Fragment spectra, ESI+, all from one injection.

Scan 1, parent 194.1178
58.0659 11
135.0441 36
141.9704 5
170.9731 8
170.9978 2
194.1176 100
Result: Tentatively (4-carboxyphenyl)methyl-trimethylazanium, C[N+](C)(C)Cc1ccc(C(=O)O)cc1 (C11H16NO2, [M]+). Confidence 0.55. Elutes at 8.8 min.
Possible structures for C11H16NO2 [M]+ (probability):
- (4-carboxyphenyl)methyl-trimethylazanium, C[N+](C)(C)Cc1ccc(C(=O)O)cc1 55%
- (3-carboxyphenyl)methyl-trimethylazanium, C[N+](C)(C)Cc1cccc(C(=O)O)c1 6%
- none of these 39%

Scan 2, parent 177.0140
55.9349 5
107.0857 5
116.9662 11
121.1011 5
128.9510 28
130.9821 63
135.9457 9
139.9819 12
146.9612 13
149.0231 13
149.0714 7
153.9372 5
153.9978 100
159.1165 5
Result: Likely inorganic or metal-containing ion. Confidence 0.80. Elutes at 8.8 min.

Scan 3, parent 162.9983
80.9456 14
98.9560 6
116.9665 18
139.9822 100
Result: Likely inorganic or metal-containing ion. Confidence 0.80. Elutes at 8.8 min.

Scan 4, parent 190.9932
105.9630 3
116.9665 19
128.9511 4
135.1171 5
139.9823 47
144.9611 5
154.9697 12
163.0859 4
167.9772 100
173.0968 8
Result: Likely inorganic or metal-containing ion. Confidence 0.80. Elutes at 8.8 min.

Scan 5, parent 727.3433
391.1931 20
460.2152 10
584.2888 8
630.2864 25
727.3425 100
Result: C37H48N6NaO8+; most likely C37H48N6O8 as [M+Na]+. No structure assigned. Confidence 0.86. Elutes at 8.8 min.
Possible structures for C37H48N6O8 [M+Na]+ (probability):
- Antibiotic A-54556B, CC=CC=CC=CC(=O)NC(Cc1ccccc1)C(=O)NC1COC(=O)C2CCCN2C(=O)C(C)NC(=O)C(C)N(C)C(=O)C2CCCN2C1=O 46%
- none of these 54%

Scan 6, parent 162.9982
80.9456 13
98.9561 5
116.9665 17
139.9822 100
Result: Likely inorganic or metal-containing ion. Confidence 0.80. Elutes at 8.7 min.

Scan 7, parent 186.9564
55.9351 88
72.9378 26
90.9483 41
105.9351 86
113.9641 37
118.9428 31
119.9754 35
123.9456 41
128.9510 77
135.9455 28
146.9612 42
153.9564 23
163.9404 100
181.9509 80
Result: Likely inorganic or metal-containing ion. Confidence 0.80. Elutes at 8.8 min.

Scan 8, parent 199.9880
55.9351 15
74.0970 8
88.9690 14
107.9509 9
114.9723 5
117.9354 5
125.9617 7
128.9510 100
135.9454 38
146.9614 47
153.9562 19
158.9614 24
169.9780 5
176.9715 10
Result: Likely inorganic or metal-containing ion. Confidence 0.80. Elutes at 8.8 min.

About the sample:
Acquired on: Q Exactive HF
Preparation in this study: Commercial natural product pool at 5 ug/mL; Q Exactive HF LC-MS/MS in DDA mode with varied acquisition parameters.
Sample: method: DDA, NCE 30; dose: 5 ug/mL; material: commercial natural products pool
Title: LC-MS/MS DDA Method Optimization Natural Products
Tags: Natural compounds, Parameters, DDA
Accession: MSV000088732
